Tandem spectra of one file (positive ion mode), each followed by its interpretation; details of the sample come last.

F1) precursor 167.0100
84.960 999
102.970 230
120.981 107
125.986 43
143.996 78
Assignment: Probably not a sample metabolite as such: calcium adduct ion, CaC3H8N2O2Na+. (p = 0.86). Eluted at 37 s.

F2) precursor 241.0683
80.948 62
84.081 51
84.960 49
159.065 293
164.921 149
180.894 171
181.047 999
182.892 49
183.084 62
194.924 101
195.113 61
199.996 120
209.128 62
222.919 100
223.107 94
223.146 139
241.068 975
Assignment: [M+Na]+ of C9H14O6, probably triacetin, CC(=O)OCC(COC(C)=O)OC(C)=O. Class: Glycerolipids. This scan alone may not settle the call. (p = 0.84). Eluted at 37 s.
Possible structures for C9H14O6 [M+Na]+ (probability): triacetin, CC(=O)OCC(COC(C)=O)OC(C)=O 0.84; something else 0.16

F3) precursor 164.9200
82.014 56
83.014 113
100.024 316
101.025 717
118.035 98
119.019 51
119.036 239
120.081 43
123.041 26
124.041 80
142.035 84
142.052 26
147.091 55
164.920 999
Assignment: Unknown. Eluted at 38 s.
